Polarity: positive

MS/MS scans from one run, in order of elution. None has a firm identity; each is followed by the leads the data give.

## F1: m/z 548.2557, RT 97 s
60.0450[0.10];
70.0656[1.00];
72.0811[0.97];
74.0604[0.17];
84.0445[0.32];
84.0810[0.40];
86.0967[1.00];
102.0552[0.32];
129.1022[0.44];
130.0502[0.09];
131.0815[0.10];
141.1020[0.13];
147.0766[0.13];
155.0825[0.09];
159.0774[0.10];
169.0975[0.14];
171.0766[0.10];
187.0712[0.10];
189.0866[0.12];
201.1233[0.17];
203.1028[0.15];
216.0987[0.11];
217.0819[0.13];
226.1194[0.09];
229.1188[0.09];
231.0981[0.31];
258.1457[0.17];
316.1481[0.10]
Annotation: Fragments with one fitting formula: 171.0766 C7H11N2O3+, 169.0975 C8H13N2O2+, 147.0766 C5H11N2O3+, 131.0815 C5H11N2O2+, 130.0502 C5H8NO3+, 129.1022 C6H13N2O+, 102.0552 C4H8NO2+, 86.0967 C5H12N+, 84.0810 C5H10N+, 84.0445 C4H6NO+, 74.0604 C3H8NO+, 72.0811 C4H10N+, 70.0656 C4H8N+, 60.0450 C2H6NO+. Candidate ion formulas, none certain: C22H38N5O11+, score 0.15.

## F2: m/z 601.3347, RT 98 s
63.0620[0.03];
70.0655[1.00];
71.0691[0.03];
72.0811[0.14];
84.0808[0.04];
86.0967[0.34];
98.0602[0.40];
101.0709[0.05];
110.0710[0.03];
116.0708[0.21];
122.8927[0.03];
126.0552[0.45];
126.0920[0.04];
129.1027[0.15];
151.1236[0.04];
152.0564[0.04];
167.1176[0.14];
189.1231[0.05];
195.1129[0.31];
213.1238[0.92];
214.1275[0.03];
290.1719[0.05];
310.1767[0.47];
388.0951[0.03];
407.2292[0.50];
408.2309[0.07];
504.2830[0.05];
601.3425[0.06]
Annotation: [M+H]+ of C30H44N6O7; probably O=C(O)C1CCCN1C(=O)C1CCCN1C(=O)C1CCCN1C(=O)C1CCCN1C(=O)C1CCCN1C(=O)C1CCCN1 or a near isomer. Estimated probability 0.74.
Peak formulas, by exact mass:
m/z 70.0655 C4H8N+
m/z 72.0811 C4H10N+
m/z 86.0967 C5H12N+
m/z 98.0602 C5H8NO+
m/z 101.0709 C4H9N2O+
m/z 116.0708 C5H10NO2+
m/z 126.0552 C6H8NO2+
m/z 126.0920 C7H12NO+
m/z 129.1027 C6H13N2O+
m/z 167.1176 C9H15N2O+
m/z 189.1231 C8H17N2O3+
m/z 195.1129 C10H15N2O2+
m/z 213.1238 C10H17N2O3+
m/z 290.1719 C12H24N3O5+
m/z 310.1767 C15H24N3O4+
m/z 407.2292 C20H31N4O5+
m/z 504.2830 C25H38N5O6+ (loss of C5H7NO)
Structure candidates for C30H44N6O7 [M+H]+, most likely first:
O=C(O)C1CCCN1C(=O)C1CCCN1C(=O)C1CCCN1C(=O)C1CCCN1C(=O)C1CCCN1C(=O)C1CCCN1, p=0.74
something else, p=0.26

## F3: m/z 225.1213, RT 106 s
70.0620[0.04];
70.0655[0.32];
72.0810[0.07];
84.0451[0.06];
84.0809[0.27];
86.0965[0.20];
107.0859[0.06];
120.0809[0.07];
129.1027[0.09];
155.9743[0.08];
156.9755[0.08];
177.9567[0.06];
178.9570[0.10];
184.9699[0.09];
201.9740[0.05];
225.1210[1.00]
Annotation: Likely formula C9H18N2O3 ([M+Na]+, ion C9H18N2NaO3+). Likely class: Carboxylic acids and derivatives. This ion alone may not settle the call. Estimated probability 0.90.
Peak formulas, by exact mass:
m/z 70.0655 C4H8N+
m/z 72.0810 C4H10N+
m/z 84.0451 C4H6NO+
m/z 84.0809 C5H10N+
m/z 86.0965 C5H12N+
m/z 107.0859 C8H11+
m/z 120.0809 C8H10N+
m/z 129.1027 C6H13N2O+ (loss of C3H5NaO2)
m/z 225.1210 precursor

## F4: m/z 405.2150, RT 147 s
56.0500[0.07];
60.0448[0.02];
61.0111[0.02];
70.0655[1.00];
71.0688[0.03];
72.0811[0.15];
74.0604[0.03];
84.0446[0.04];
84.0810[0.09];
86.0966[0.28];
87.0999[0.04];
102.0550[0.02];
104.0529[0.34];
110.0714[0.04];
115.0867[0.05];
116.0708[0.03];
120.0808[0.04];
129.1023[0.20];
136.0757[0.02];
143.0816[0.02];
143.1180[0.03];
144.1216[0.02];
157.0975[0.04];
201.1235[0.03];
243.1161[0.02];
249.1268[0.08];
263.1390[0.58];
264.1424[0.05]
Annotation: Fragments with one fitting formula: 129.1023 C6H13N2O+, 115.0867 C5H11N2O+, 86.0966 C5H12N+, 84.0810 C5H10N+, 72.0811 C4H10N+, 70.0655 C4H8N+, 56.0500 C3H6N+.

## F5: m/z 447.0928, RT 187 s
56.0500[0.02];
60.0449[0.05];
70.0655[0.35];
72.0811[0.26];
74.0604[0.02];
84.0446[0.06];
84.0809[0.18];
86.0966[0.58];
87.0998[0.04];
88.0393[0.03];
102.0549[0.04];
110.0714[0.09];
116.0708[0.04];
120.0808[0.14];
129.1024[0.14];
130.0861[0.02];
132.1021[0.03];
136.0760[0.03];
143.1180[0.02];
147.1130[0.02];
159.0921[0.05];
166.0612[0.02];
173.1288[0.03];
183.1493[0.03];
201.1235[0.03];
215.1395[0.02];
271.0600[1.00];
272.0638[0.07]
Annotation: Losses from the precursor: C6H8O6 to 271.0600. Fragments with one fitting formula: 159.0921 C10H11N2+, 129.1024 C6H13N2O+, 120.0808 C8H10N+, 110.0714 C5H8N3+, 86.0966 C5H12N+, 84.0809 C5H10N+, 84.0446 C4H6NO+, 72.0811 C4H10N+, 70.0655 C4H8N+, 60.0449 C2H6NO+.

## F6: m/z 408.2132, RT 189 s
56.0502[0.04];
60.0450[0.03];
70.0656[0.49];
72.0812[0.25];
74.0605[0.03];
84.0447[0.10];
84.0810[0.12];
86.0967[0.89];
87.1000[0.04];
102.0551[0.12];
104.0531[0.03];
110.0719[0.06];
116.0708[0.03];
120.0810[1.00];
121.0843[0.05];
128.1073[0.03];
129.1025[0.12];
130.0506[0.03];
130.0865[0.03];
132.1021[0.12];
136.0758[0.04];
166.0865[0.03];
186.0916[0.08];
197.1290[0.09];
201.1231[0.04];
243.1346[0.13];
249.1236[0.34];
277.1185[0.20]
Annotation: Tentatively Glu-Ile-Phe, CCC(C)C(NC(=O)C(N)CCC(=O)O)C(=O)NC(Cc1ccccc1)C(=O)O or a related isomer (C20H29N3O6, [M+H]+). Likely class: Polypeptides. Estimated probability 0.52.
Peak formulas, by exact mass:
m/z 56.0502 C3H6N+
m/z 70.0656 C4H8N+
m/z 72.0812 C4H10N+
m/z 84.0447 C4H6NO+
m/z 84.0810 C5H10N+
m/z 86.0967 C5H12N+
m/z 102.0551 C4H8NO2+
m/z 110.0719 C5H8N3+
m/z 120.0810 C8H10N+
m/z 129.1025 C6H13N2O+
m/z 132.1021 C6H14NO2+
m/z 136.0758 C8H10NO+
m/z 186.0916 C12H12NO+
m/z 197.1290 C10H17N2O2+
m/z 201.1231 C9H17N2O3+
m/z 243.1346 C11H19N2O4+
m/z 249.1236 C13H17N2O3+
m/z 277.1185 C14H17N2O4+
Structure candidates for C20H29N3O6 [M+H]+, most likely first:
Glu-Phe-Ile, CCC(C)C(NC(=O)C(Cc1ccccc1)NC(=O)C(N)CCC(=O)O)C(=O)O, p=0.10
Glu-Ile-Phe, CCC(C)C(NC(=O)C(N)CCC(=O)O)C(=O)NC(Cc1ccccc1)C(=O)O, p=0.07
something else, p=0.83

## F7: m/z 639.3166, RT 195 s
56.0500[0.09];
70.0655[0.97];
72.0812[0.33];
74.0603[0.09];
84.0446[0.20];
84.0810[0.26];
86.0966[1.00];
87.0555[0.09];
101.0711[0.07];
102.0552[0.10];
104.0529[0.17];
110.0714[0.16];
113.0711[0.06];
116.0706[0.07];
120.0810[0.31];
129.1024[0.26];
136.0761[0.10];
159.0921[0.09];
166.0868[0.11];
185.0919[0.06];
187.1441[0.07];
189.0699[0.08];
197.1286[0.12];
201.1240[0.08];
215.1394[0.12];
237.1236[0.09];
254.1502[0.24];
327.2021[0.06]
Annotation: Likely formula C29H46N6O8S ([M+H]+, ion C29H47N6O8S+). Estimated probability 0.74.
Peak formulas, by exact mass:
m/z 56.0500 C3H6N+
m/z 70.0655 C4H8N+
m/z 72.0812 C4H10N+
m/z 74.0603 C3H8NO+
m/z 84.0446 C4H6NO+
m/z 84.0810 C5H10N+
m/z 86.0966 C5H12N+
m/z 87.0555 C3H7N2O+
m/z 101.0711 C4H9N2O+
m/z 102.0552 C4H8NO2+
m/z 104.0529 C4H10NS+
m/z 110.0714 C5H8N3+
m/z 113.0711 C5H9N2O+
m/z 116.0706 C5H10NO2+
m/z 120.0810 C8H10N+
m/z 129.1024 C6H13N2O+
m/z 136.0761 C8H10NO+
m/z 159.0921 C10H11N2+
m/z 166.0868 C9H12NO2+
m/z 185.0919 C8H13N2O3+
m/z 187.1441 C9H19N2O2+
m/z 197.1286 C10H17N2O2+
m/z 201.1240 C9H17N2O3+
m/z 215.1394 C10H19N2O3+
m/z 237.1236 C12H17N2O3+
m/z 254.1502 C12H20N3O3+

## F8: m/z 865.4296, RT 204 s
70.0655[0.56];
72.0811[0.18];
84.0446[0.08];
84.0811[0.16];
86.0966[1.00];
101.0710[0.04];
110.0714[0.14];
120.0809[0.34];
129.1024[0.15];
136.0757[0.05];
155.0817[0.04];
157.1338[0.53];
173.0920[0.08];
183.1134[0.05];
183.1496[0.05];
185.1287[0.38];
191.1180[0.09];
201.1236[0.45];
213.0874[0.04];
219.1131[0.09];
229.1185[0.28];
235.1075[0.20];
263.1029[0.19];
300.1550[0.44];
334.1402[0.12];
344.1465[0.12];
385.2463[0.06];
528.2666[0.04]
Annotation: Best ion formula, uncertain: C39H61N8O14+. Estimated probability 0.55.
Peak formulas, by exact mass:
m/z 70.0655 C4H8N+
m/z 72.0811 C4H10N+
m/z 84.0446 C4H6NO+
m/z 84.0811 C5H10N+
m/z 86.0966 C5H12N+
m/z 101.0710 C4H9N2O+
m/z 110.0714 C5H8N3+
m/z 120.0809 C8H10N+
m/z 129.1024 C6H13N2O+
m/z 136.0757 C8H10NO+
m/z 155.0817 C7H11N2O2+
m/z 157.1338 C8H17N2O+
m/z 173.0920 C7H13N2O3+
m/z 183.1134 C9H15N2O2+
m/z 183.1496 C10H19N2O+
m/z 185.1287 C9H17N2O2+
m/z 191.1180 C11H15N2O+
m/z 201.1236 C9H17N2O3+
m/z 213.0874 C9H13N2O4+
m/z 219.1131 C12H15N2O2+
m/z 229.1185 C10H17N2O4+
m/z 235.1075 C12H15N2O3+
m/z 263.1029 C13H15N2O4+
m/z 300.1550 C13H22N3O5+

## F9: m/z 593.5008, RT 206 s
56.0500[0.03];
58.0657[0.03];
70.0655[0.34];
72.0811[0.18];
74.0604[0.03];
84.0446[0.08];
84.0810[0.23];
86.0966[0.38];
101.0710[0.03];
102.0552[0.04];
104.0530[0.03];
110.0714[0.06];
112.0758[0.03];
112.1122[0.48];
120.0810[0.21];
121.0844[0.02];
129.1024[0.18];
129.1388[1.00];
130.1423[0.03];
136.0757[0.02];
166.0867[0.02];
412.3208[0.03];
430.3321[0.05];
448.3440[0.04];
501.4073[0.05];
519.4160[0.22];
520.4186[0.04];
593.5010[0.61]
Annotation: [M+H]+ of C34H64N4O4; probably CC(CCC(=O)NCCCNCCCCNCCCN)C1CCC2C3C(O)CC4CC(O)CCC4(C)C3CC(O)C12C or a near isomer. Likely class: Steroids and steroid derivatives. Estimated probability 0.83.
Peak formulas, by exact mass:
m/z 70.0655 C4H8N+
m/z 72.0811 C4H10N+
m/z 84.0446 C4H6NO+
m/z 84.0810 C5H10N+
m/z 86.0966 C5H12N+
m/z 110.0714 C5H8N3+
m/z 112.1122 C7H14N+
m/z 120.0810 C8H10N+
m/z 129.1024 C6H13N2O+
m/z 129.1388 C7H17N2+
m/z 448.3440 C27H46NO4+
m/z 501.4073 C31H53N2O3+ (loss of C3H12N2O)
m/z 519.4160 C31H55N2O4+ (loss of C3H10N2)
m/z 593.5010 precursor
Structure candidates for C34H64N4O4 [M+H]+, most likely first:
CC(CCC(=O)NCCCNCCCCNCCCN)C1CCC2C3C(O)CC4CC(O)CCC4(C)C3CC(O)C12C, p=0.18
CC(CCC(=O)NCCCNCCCCNCCCN)C1C(O)CC2C3C(O)CC4CC(O)CCC4(C)C3CCC21C (in silico), p=0.10
CC(CCC(=O)NCCCNCCCCNCCCN)C1CCC2C3C(O)C(O)C4CC(O)CCC4(C)C3CCC12C (in silico), p=0.06
CC(CCC(=O)O)C1CCC2C3C(O)CC4CC(NCCCNCCCCNCCCN)CCC4(C)C3CC(O)C12C, p=0.03
something else, p=0.63

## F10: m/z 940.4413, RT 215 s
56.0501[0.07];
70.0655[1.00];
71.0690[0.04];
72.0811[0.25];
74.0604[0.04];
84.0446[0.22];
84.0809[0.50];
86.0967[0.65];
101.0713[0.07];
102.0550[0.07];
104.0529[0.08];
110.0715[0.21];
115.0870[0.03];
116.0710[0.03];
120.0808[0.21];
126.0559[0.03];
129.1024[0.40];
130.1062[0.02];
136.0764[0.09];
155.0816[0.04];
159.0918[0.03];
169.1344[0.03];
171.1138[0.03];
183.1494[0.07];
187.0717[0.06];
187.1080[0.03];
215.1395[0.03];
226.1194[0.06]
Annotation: Fragments with one fitting formula: 136.0764 C8H10NO+, 129.1024 C6H13N2O+, 120.0808 C8H10N+, 110.0715 C5H8N3+, 102.0550 C4H8NO2+, 101.0713 C4H9N2O+, 86.0967 C5H12N+, 84.0809 C5H10N+, 84.0446 C4H6NO+, 72.0811 C4H10N+, 70.0655 C4H8N+, 56.0501 C3H6N+.

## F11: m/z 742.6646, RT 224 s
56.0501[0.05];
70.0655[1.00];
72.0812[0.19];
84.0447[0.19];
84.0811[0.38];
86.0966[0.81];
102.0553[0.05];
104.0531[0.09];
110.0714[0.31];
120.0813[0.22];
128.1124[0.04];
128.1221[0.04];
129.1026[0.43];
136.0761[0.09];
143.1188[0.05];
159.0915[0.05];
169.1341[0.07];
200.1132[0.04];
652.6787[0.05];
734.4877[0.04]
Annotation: Fragments with one fitting formula: 169.1341 C9H17N2O+, 136.0761 C8H10NO+, 129.1026 C6H13N2O+, 120.0813 C8H10N+, 110.0714 C5H8N3+, 102.0553 C4H8NO2+, 86.0966 C5H12N+, 84.0811 C5H10N+, 84.0447 C4H6NO+, 72.0812 C4H10N+, 70.0655 C4H8N+, 56.0501 C3H6N+. Candidate ion formulas, none certain: C47H88N3OS+, score 0.34.

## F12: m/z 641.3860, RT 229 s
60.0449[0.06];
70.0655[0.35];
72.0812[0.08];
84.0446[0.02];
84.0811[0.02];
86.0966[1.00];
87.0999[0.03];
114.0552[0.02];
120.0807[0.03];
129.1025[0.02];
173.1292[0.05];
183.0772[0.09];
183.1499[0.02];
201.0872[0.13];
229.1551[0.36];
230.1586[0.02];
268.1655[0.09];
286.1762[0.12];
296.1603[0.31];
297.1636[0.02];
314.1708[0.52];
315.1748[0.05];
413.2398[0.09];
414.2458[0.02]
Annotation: Likely formula C30H52N6O9 ([M+H]+, ion C30H53N6O9+). Estimated probability 0.81.
Peak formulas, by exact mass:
m/z 60.0449 C2H6NO+
m/z 70.0655 C4H8N+
m/z 72.0812 C4H10N+
m/z 86.0966 C5H12N+
m/z 173.1292 C8H17N2O2+
m/z 183.0772 C8H11N2O3+
m/z 201.0872 C8H13N2O4+
m/z 229.1551 C11H21N2O3+
m/z 268.1655 C13H22N3O3+
m/z 286.1762 C13H24N3O4+
m/z 296.1603 C14H22N3O4+
m/z 314.1708 C14H24N3O5+
m/z 413.2398 C19H33N4O6+

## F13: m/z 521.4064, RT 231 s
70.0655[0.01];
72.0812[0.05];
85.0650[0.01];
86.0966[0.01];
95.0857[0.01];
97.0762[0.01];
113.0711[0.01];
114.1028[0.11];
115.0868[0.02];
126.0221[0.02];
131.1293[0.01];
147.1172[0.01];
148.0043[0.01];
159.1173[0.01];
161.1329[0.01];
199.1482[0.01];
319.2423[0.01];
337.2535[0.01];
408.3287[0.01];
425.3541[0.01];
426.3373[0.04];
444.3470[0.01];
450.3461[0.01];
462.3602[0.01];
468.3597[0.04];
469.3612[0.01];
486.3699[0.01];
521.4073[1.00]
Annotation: Likely formula C29H52N4O4 ([M+H]+, ion C29H53N4O4+). Likely class: Steroids and steroid derivatives. Estimated probability 0.84.
Peak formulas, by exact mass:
m/z 70.0655 C4H8N+
m/z 72.0812 C4H10N+
m/z 85.0650 C5H9O+
m/z 86.0966 C5H12N+
m/z 95.0857 C7H11+
m/z 97.0762 C5H9N2+
m/z 113.0711 C5H9N2O+
m/z 114.1028 C5H12N3+
m/z 115.0868 C5H11N2O+
m/z 131.1293 C5H15N4+
m/z 147.1172 C11H15+
m/z 159.1173 C12H15+
m/z 161.1329 C12H17+
m/z 199.1482 C15H19+
m/z 425.3541 C28H45N2O+ (loss of CH8N2O3)
m/z 426.3373 C28H44NO2+ (loss of CH9N3O2)
m/z 444.3470 C28H46NO3+ (loss of CH7N3O)
m/z 462.3602 C28H48NO4+ (loss of CH5N3)
m/z 468.3597 C29H46N3O2+ (loss of 2 H2O + NH3)
m/z 486.3699 C29H48N3O3+ (loss of H2O + NH3)
m/z 521.4073 precursor
Structure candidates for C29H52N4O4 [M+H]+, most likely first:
CC(CCC(=O)NCCCCNC(=N)N)C1CCC2C3C(O)C(O)C4CC(O)CCC4(C)C3CCC12C (in silico), p=0.19
something else, p=0.81

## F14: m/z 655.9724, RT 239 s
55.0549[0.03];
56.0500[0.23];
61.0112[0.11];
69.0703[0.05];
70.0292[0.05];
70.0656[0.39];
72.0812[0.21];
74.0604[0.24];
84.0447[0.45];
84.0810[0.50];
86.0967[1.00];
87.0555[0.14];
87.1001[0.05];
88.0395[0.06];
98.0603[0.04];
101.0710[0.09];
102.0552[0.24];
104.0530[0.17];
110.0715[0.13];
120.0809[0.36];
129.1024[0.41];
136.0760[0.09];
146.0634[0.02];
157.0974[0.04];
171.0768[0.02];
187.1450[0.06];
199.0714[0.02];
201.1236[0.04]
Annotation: Fragments with one fitting formula: 136.0760 C8H10NO+, 129.1024 C6H13N2O+, 120.0809 C8H10N+, 110.0715 C5H8N3+, 102.0552 C4H8NO2+, 101.0710 C4H9N2O+, 88.0395 C3H6NO2+, 87.0555 C3H7N2O+, 86.0967 C5H12N+, 84.0810 C5H10N+, 84.0447 C4H6NO+, 74.0604 C3H8NO+, 72.0812 C4H10N+, 70.0656 C4H8N+, 69.0703 C5H9+, 56.0500 C3H6N+.

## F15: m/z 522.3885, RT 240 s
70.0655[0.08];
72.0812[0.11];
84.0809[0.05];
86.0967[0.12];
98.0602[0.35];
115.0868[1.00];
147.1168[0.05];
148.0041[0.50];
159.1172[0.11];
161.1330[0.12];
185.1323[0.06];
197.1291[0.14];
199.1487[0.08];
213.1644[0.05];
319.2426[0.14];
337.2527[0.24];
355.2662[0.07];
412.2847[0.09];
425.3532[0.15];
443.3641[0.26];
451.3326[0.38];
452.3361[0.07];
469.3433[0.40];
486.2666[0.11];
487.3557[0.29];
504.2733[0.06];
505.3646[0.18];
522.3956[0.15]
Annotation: Ion formula C29H52N3O5+; adduct and structure open. Likely class: Steroids and steroid derivatives. Estimated probability 1.00.
Peak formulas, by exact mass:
m/z 70.0655 C4H8N+
m/z 72.0812 C4H10N+
m/z 84.0809 C5H10N+
m/z 86.0967 C5H12N+
m/z 98.0602 C5H8NO+
m/z 115.0868 C5H11N2O+
m/z 147.1168 C11H15+
m/z 159.1172 C12H15+
m/z 161.1330 C12H17+
m/z 185.1323 C14H17+
m/z 197.1291 C10H17N2O2+
m/z 199.1487 C15H19+
m/z 213.1644 C16H21+
m/z 412.2847 C26H38NO3+
m/z 425.3532 C28H45N2O+ (loss of CH7NO4)
m/z 443.3641 C28H47N2O2+ (loss of CH5NO3)
m/z 451.3326 C29H43N2O2+ (loss of H9NO3)
m/z 469.3433 C29H45N2O3+ (loss of 2 H2O + NH3)
m/z 487.3557 C29H47N2O4+ (loss of H2O + NH3)
m/z 505.3646 C29H49N2O5+ (loss of NH3)
m/z 522.3956 precursor
Structure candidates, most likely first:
CC(CCC(=O)NCCCCNC(N)=O)C1CCC2C3C(O)C(O)C4CC(O)CCC4(C)C3CCC12C as [M+H]+, p=0.30
CC(CCC(=O)NC(CCCN)C(=O)O)C1CCC2C3C(O)CC4CC(=O)CCC4(C)C3CCC12C as [M+NH4]+ (in silico), p=0.03
something else, p=0.67
